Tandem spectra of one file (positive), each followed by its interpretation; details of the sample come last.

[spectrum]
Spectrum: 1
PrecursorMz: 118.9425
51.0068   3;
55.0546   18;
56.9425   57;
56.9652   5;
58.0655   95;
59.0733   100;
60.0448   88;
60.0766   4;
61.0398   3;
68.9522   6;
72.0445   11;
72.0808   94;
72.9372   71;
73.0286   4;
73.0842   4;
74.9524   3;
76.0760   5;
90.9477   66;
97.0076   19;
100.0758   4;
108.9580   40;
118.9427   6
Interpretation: Likely iron adduct ion: FeCH3O3+. A better scan would help confirm this. RT 1.7 min. Energy setting: 40.

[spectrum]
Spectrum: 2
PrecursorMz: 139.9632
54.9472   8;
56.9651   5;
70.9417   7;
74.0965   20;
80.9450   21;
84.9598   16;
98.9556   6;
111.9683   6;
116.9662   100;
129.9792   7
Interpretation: Reads as inorganic or metal-containing ion. The spectrum may be mixed. RT 1.8 min. Energy setting: 40.

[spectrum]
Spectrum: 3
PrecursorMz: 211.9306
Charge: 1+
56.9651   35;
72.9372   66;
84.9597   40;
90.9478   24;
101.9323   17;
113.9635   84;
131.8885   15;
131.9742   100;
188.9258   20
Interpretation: Reads as inorganic or metal-containing ion. RT 1.7 min. Energy setting: 40.

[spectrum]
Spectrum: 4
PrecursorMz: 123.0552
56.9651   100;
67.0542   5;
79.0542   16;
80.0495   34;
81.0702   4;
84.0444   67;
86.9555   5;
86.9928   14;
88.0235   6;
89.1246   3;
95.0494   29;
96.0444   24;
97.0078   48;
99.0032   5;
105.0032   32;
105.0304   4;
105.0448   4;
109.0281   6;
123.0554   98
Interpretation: The ion is C6H7N2O+. A better scan would help confirm this. The spectrum may be mixed. RT 1.8 min. Energy setting: 40.

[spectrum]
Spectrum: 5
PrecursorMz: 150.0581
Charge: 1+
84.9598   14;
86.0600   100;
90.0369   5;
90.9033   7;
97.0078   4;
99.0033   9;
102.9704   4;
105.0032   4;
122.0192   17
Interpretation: Likely formula C5H11NO2S ([M+H]+, ion C5H12NO2S+). RT 1.7 min. Energy setting: 40.
Peak assignments: 90.0369 = C3H8NS+ (C2H4O2 lost); 86.0600 = C4H8NO+ (CH4OS lost)

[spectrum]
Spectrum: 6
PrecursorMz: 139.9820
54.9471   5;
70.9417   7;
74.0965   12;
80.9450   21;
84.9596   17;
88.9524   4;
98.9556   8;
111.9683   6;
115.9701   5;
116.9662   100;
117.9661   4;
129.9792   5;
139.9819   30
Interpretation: Reads as inorganic or metal-containing ion. The spectrum may be mixed. RT 1.7 min. Energy setting: 40.

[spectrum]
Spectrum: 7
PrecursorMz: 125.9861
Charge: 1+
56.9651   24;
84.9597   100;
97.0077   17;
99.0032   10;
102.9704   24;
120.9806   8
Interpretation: Reads as inorganic or metal-containing ion. RT 1.7 min. Energy setting: 40.

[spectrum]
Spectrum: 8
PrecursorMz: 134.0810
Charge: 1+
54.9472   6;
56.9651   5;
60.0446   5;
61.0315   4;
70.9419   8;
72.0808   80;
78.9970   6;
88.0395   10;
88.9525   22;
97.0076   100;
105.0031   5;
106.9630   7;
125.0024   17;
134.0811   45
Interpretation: Ion formula probably C5H12NO3+. Some main peaks are unassigned, so the spectrum may be mixed. RT 1.7 min. Energy setting: 40.

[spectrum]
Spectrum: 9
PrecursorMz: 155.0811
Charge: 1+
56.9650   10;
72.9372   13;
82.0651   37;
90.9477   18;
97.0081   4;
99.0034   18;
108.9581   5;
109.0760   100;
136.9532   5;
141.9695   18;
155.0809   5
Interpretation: Likely formula C7H10N2O2 ([M+H]+, ion C7H11N2O2+). RT 1.7 min. Energy setting: 40.
Peak assignments: 155.0809 = C7H11N2O2+ precursor; 109.0760 = C6H9N2+ (CH2O2 lost); 82.0651 = C5H8N+ (C2H3NO2 lost)

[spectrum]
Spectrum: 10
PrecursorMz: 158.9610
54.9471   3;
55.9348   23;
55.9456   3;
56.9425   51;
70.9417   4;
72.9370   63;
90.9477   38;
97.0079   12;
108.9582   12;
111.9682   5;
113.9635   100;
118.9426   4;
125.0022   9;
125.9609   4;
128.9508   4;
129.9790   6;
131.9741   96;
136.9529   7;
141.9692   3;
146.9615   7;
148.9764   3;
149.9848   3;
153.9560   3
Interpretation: Reads as inorganic or metal-containing ion. RT 1.7 min. Energy setting: 40.

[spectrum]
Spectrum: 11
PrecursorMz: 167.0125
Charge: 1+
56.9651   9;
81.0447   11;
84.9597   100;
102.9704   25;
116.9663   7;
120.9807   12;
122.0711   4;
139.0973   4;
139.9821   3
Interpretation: Reads as inorganic or metal-containing ion. The spectrum may be mixed. RT 1.7 min. Energy setting: 40.

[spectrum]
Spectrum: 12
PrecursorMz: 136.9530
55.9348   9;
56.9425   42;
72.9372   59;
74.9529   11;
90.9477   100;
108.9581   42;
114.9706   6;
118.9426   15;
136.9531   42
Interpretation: Reads as inorganic or metal-containing ion. RT 1.7 min. Energy setting: 40.

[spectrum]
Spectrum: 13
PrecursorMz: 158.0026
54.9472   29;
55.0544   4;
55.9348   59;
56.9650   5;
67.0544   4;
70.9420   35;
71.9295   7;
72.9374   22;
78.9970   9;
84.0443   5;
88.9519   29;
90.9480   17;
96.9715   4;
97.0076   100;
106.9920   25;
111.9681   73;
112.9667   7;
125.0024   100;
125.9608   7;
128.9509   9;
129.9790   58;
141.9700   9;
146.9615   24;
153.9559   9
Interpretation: Reads as inorganic or metal-containing ion. A better scan would help confirm this. The spectrum may be mixed. RT 1.8 min. Energy setting: 40.

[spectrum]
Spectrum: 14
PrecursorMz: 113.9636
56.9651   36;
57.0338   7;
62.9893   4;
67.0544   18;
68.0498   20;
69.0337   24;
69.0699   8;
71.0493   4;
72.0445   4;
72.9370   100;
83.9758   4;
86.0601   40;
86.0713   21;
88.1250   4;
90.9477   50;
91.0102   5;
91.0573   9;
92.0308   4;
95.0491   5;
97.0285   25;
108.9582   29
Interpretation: Likely iron adduct ion: FeC2H4NO+. The spectrum may be mixed. RT 1.7 min. Energy setting: 40.

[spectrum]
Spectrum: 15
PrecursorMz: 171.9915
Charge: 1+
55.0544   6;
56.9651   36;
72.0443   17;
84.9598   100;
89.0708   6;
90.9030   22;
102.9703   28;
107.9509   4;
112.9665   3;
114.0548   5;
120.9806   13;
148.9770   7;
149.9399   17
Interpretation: Reads as inorganic or metal-containing ion. RT 1.7 min. Energy setting: 40.

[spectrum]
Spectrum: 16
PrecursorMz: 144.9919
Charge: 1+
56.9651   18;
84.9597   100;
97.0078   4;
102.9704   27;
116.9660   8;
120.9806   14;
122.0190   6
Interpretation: Reads as inorganic or metal-containing ion. The spectrum may be mixed. RT 1.7 min. Energy setting: 40.

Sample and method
Organism or sample type: Canis lupus familiaris
MS platform: Thermo Q Exactive Orbitrap
Material: serum
Run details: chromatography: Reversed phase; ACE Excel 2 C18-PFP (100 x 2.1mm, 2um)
Title: Canine Diabetes - Preliminary Evaluation of Testing Methods
